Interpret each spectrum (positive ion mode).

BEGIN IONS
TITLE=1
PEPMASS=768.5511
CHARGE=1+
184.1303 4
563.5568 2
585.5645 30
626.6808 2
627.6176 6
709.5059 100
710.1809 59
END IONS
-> Tentative composition C41H80NNaO8P+. A better scan would help confirm this. Elutes at 19.6 min.

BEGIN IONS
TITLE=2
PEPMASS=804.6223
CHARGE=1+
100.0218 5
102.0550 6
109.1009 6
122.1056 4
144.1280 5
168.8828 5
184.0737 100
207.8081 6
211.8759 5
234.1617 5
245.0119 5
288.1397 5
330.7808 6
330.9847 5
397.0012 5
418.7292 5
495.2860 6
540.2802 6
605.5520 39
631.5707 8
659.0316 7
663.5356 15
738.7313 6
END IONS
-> By mass alone: 109.1009 C8H13+, 102.0550 C4H8NO2+. No confident formula. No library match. Elutes at 19.7 min.

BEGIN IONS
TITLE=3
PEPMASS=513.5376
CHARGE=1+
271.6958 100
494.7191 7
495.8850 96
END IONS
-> Reads as inorganic or metal-containing ion. (p = 0.65). Elutes at 19.8 min.

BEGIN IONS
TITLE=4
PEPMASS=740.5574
535.5383 6
557.5495 4 C35H73O4+
680.0070 3
680.7859 16
681.5451 100
682.2030 66
END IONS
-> Tentatively the lipid PC O-32:1 (C40H80NO7P, [M+Na]+). A better scan would help confirm this. (p = 0.51). Elutes at 19.9 min.

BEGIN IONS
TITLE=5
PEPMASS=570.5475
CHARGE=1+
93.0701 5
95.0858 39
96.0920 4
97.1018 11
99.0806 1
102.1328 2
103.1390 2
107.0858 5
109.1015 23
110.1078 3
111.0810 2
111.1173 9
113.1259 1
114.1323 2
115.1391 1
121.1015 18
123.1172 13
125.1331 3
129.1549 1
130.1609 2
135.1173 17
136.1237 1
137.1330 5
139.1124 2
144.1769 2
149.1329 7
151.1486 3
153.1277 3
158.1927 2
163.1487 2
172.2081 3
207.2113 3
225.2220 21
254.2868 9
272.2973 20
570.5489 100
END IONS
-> By mass alone: 163.1487 C12H19+, 153.1277 C10H17O+, 151.1486 C11H19+, 149.1329 C11H17+, 137.1330 C10H17+, 135.1173 C10H15+, 125.1331 C9H17+, 123.1172 C9H15+, 121.1015 C9H13+, 111.1173 C8H15+, 109.1015 C8H13+, 107.0858 C8H11+, 97.1018 C7H13+, 95.0858 C7H11+, 93.0701 C7H9+. Candidate ion formulas, none certain: C35H72NO4+ (score 0.48, explains 79%). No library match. Elutes at 20.0 min.

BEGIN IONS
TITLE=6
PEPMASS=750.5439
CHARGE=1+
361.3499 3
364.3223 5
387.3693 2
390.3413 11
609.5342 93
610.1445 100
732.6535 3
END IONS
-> Tentative composition C43H77NO7P+. A better scan would help confirm this. Elutes at 20.1 min.

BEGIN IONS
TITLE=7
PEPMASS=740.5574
146.9821 25 C2H5NaO4P+
535.5097 34 C35H67O3+
557.4916 16 C35H66NaO3+
681.4844 100 C37H71NaO7P+
740.5581 24 C40H80NNaO7P+ (precursor)
END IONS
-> Tentatively the lipid PC O-32:1 (C40H80NO7P, [M+Na]+). (p = 0.55). Elutes at 20.1 min.

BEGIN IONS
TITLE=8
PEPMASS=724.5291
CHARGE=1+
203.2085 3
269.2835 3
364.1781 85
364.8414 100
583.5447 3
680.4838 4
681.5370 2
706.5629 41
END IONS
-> Tentative composition C41H75NO7P+. A better scan would help confirm this. Much of the strong signal is not assigned to this ion. Elutes at 20.2 min.

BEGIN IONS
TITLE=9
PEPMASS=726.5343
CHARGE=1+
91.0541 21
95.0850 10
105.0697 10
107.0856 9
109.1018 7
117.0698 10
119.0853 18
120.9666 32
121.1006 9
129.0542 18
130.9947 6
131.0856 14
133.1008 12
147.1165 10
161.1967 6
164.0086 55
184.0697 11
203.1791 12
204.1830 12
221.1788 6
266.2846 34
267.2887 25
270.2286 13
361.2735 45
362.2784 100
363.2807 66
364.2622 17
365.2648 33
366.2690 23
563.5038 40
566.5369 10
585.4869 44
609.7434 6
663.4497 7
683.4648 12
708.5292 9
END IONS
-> Composition C41H75NO7P+; not identified further. The selected precursor is its M+2 isotope peak. (p = 0.91). Elutes at 20.3 min.

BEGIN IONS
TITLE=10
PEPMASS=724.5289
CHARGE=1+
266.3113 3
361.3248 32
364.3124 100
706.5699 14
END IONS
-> Composition C41H75NO7P+; not identified further. Class: Glycerophospholipids. A better scan would help confirm this. (p = 0.97). Elutes at 20.4 min.

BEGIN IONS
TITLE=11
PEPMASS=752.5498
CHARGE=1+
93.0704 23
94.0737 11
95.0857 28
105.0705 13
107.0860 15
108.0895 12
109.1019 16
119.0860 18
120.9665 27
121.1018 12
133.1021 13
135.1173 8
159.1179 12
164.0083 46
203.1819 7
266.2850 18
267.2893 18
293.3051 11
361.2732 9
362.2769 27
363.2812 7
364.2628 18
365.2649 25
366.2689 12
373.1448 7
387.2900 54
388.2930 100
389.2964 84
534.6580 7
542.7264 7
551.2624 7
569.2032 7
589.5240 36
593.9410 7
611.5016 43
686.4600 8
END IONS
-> By mass alone: 135.1173 C10H15+, 121.1018 C9H13+, 119.0860 C9H11+, 107.0860 C8H11+, 105.0705 C8H9+, 95.0857 C7H11+, 93.0704 C7H9+. No confident formula. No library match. Elutes at 20.4 min.

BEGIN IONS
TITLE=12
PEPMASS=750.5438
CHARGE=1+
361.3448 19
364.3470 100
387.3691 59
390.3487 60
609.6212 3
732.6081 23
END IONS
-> Tentative composition C43H77NO7P+. A better scan would help confirm this. Elutes at 20.5 min.

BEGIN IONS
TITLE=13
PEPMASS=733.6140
184.0529 100 C12H8O2+•
185.1333 28 C14H17+
186.0740 8
587.8248 2
715.7326 12
END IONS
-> Tentative composition C49H81O4+. Elutes at 20.5 min.

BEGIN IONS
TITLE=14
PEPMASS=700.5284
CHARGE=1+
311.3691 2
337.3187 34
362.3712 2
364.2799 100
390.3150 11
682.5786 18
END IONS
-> Composition C39H75NO7P+; not identified further. A better scan would help confirm this. Elutes at 20.6 min.

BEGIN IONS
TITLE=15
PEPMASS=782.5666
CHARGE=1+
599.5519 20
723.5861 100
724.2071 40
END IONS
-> Tentative composition C42H82NNaO8P+. A better scan would help confirm this. Much of the strong signal is not assigned to this ion. Elutes at 20.7 min.

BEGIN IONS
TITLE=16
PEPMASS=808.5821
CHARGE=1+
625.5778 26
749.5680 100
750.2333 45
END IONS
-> Composition C44H84NNaO8P+; not identified further. A better scan would help confirm this. Elutes at 20.7 min.

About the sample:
Species: Homo sapiens
Mass spectrometer: LTQ Orbitrap Velos
Treatment: viral protein N plasmid
Material: cells
Time: 48 h
Strain: HEK293T
Data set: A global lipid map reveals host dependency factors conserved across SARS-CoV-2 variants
